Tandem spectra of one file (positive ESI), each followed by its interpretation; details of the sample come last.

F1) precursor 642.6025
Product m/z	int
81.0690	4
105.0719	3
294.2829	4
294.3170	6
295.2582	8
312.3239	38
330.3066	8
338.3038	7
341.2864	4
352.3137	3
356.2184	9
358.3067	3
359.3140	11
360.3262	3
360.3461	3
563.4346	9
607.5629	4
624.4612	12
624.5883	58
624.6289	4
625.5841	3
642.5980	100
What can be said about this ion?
Probably Cer 39:0;O4, C39H79NO5, as [M+H]+. Estimated probability 0.75. It comes off at 11.7 min.
Peaks: m/z 81.0690 C6H9+; m/z 294.3170 C20H40N+; m/z 312.3239 C20H42NO+; m/z 338.3038 C21H40NO2+; m/z 341.2864 C24H37O+; m/z 359.3140 C21H43O4+; m/z 360.3461 C21H46NO3+; m/z 607.5629 C39H75O4+; m/z 624.5883 C39H78NO4+; m/z 642.5980 precursor

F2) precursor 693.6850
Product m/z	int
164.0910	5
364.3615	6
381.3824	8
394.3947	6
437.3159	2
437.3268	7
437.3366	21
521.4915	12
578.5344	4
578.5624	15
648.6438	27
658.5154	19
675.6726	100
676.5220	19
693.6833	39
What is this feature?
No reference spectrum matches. Ranked ion formulas (unconfirmed): C44H89N2O3+ (score 0.90, explains 57%). If right, neutral C44H88N2O3, [M+H]+. Under C44H89N2O3+: fragments: 675.6726 C44H87N2O2+, 521.4915 C34H65O3+, 381.3824 C24H49N2O+. Neutral losses: H2O to 675.6726. It comes off at 11.8 min.

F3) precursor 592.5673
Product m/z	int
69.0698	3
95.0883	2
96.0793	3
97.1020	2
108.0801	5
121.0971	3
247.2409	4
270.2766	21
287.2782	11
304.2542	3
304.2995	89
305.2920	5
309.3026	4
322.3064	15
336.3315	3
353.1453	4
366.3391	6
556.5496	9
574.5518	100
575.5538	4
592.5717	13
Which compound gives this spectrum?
Probably Cer 38:2;O2, C38H73NO3, as [M+H]+. Estimated probability 0.74. It comes off at 11.9 min.
Peaks: m/z 108.0801 C7H10N+; m/z 304.2995 C21H38N+; m/z 366.3391 C23H44NO2+; m/z 574.5518 C38H72NO2+; m/z 592.5717 precursor

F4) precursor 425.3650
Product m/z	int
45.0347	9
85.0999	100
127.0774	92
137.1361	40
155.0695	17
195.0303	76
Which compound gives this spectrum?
Ion formula probably C26H49O4+. It comes off at 11.7 min.

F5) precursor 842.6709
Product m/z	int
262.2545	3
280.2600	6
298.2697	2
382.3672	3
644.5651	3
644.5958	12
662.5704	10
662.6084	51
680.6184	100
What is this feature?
Tentatively the lipid HexCer 42:2;O4 (C48H91NO10, [M+H]+). Estimated probability 0.54. It comes off at 11.8 min.
Peaks: m/z 644.5958 C42H78NO3+; m/z 662.5704 C41H76NO5+; m/z 662.6084 C42H80NO4+; m/z 680.6184 C42H82NO5+

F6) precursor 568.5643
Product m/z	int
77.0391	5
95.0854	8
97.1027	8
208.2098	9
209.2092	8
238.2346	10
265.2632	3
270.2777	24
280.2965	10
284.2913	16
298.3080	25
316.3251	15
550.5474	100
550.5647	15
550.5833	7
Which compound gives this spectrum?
Ion formula C36H74NO3+; adduct and structure open. This scan alone may not settle the call. It comes off at 11.8 min.

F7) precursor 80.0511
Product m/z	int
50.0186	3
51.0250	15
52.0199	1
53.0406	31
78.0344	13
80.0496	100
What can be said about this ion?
Ion formula C5H6N+; adduct and structure open. It comes off at 11.8 min.

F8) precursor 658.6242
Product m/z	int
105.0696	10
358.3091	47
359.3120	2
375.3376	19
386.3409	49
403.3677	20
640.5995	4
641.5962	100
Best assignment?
Ion formula probably C42H80N3O2+. Estimated probability 0.65. It comes off at 11.8 min.
Candidates for C42H76N2O2 [M+NH4]+, with the chance of each: CCCCCCCCCCCCCCCCCC(=O)NCc1cccc(CNC(=O)CCCCCCCCCCCCCCC)c1 (in silico), p=0.20; not listed, p=0.80
Peaks: m/z 105.0696 C8H9+; m/z 358.3091 C24H40NO+; m/z 375.3376 C24H43N2O+; m/z 386.3409 C26H44NO+; m/z 403.3677 C26H47N2O+; m/z 641.5962 C42H77N2O2+

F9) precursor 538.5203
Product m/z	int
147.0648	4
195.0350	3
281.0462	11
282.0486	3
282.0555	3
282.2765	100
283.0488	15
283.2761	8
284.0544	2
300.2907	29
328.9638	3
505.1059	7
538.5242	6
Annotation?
Ion formula probably C34H68NO3+. This scan alone may not settle the call. It comes off at 11.7 min.

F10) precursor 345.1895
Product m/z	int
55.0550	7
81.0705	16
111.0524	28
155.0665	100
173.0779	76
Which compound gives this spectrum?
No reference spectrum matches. No confident formula. Low-mass fragments fit 81.0705 C6H9+, 55.0550 C4H7+. It comes off at 11.8 min.

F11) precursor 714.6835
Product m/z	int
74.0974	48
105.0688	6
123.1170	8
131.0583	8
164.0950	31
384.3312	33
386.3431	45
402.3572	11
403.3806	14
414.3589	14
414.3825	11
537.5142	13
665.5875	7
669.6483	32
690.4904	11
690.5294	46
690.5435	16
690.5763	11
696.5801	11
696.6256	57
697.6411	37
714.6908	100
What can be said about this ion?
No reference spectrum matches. No confident formula. Low-mass fragments fit 123.1170 C9H15+, 74.0974 C4H12N+. It comes off at 11.8 min.

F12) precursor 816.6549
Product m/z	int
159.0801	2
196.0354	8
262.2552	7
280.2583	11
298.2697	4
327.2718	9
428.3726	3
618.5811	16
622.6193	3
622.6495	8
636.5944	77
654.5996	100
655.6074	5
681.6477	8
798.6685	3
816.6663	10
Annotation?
Tentatively the lipid HexCer 40:1;O4 (C46H89NO10, [M+H]+). Estimated probability 0.63. It comes off at 11.8 min.
Peaks: m/z 618.5811 C40H76NO3+; m/z 622.6495 C41H84NO2+; m/z 636.5944 C40H78NO4+; m/z 654.5996 C40H80NO5+; m/z 655.6074 C44H79O3+

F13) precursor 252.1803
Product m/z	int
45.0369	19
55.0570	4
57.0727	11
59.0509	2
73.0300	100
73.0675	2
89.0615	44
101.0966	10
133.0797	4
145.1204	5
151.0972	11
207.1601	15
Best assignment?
Ion formula C11H26NO5+; adduct and structure open. Another ion of the same compound would help confirm this. Much of the strong signal is not assigned to this ion. It comes off at 11.8 min.

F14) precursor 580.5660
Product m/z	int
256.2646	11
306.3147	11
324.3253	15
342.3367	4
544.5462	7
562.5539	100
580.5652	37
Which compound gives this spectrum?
Tentatively the lipid Cer 37:1;O2 (C37H73NO3, [M+H]+). Estimated probability 0.54. It comes off at 11.8 min.
Peaks: m/z 256.2646 C16H34NO+; m/z 306.3147 C21H40N+; m/z 324.3253 C21H42NO+; m/z 342.3367 C21H44NO2+; m/z 544.5462 C37H70NO+; m/z 562.5539 C37H72NO2+; m/z 580.5652 precursor

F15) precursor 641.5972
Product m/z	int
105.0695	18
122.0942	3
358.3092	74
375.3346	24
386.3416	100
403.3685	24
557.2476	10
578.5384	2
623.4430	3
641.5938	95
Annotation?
Likely formula C42H76N2O2 ([M+H]+, ion C42H77N2O2+). Estimated probability 0.88. It comes off at 11.8 min.
Candidates for C42H76N2O2 [M+H]+, with the chance of each: CCCCCCCCCCCCCCCCCC(=O)NCc1cccc(CNC(=O)CCCCCCCCCCCCCCC)c1 (in silico), p=0.21; not listed, p=0.79
Peaks: m/z 105.0695 C8H9+; m/z 358.3092 C24H40NO+; m/z 375.3346 C24H43N2O+; m/z 386.3416 C26H44NO+; m/z 403.3685 C26H47N2O+; m/z 641.5938 precursor

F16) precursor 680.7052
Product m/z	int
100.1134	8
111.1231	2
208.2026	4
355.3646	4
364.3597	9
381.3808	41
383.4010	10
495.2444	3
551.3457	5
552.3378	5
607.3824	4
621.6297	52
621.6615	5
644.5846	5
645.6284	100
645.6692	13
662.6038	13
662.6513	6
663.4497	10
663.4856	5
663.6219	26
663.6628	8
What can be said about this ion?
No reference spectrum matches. No confident formula. Neutral losses: H2O + NH3 to 645.6692, C3H9N to 621.6297. It comes off at 11.9 min.

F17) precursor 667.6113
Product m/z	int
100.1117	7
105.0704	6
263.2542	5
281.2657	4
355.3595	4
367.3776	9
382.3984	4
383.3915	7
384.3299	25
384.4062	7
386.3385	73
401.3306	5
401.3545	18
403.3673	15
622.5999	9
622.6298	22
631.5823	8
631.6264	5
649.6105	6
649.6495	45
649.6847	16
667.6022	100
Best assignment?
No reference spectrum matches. No confident formula. Low-mass fragments fit 105.0704 C8H9+, 100.1117 C6H14N+. It comes off at 11.8 min.

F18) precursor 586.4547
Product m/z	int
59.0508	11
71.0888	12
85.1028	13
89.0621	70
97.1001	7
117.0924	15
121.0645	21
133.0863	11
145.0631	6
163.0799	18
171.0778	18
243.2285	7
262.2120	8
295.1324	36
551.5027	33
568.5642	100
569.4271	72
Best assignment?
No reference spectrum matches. No confident formula. Neutral losses: NH3 to 569.4271. Low-mass fragments fit 97.1001 C7H13+. It comes off at 11.7 min.

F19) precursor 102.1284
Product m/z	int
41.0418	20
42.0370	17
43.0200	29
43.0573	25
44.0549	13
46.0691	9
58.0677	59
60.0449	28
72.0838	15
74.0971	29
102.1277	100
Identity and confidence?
Likely formula C6H15N ([M+H]+, ion C6H16N+). Much of the strong signal is not assigned to this ion. It comes off at 11.8 min.

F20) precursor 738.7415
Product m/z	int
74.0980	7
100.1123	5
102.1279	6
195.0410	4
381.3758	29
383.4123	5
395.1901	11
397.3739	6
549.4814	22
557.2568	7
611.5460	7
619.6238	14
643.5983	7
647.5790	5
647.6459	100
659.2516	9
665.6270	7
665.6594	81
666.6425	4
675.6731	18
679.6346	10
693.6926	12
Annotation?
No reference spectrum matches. No confident formula. Low-mass fragments fit 102.1279 C6H16N+, 100.1123 C6H14N+. It comes off at 11.9 min.

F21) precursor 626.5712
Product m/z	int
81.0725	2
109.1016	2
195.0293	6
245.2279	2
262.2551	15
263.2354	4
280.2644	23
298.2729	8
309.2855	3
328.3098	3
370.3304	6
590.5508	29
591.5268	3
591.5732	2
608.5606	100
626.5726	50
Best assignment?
Probably Cer 38:1;O4, C38H75NO5, as [M+H]+. This scan alone may not settle the call. Estimated probability 0.82. It comes off at 11.7 min.
Peaks: m/z 263.2354 C18H31O+; m/z 280.2644 C18H34NO+; m/z 298.2729 C18H36NO2+; m/z 370.3304 C22H44NO3+; m/z 590.5508 C38H72NO3+; m/z 608.5606 C38H74NO4+; m/z 626.5726 precursor

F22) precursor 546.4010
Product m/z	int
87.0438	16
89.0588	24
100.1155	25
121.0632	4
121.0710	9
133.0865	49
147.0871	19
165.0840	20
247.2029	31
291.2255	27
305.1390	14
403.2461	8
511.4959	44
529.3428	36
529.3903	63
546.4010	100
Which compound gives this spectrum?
Likely formula C29H52O8 ([M+NH4]+, ion C29H56NO8+). It comes off at 11.8 min.

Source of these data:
Source given for the study: unidentified soil organisms
Instrument: TripleTOF 5600
Method: positive mode, TripleTOF 5600
Material: soil
Project: Nitrogen deposition soil samples
Keywords: untargeted soil metabolomics
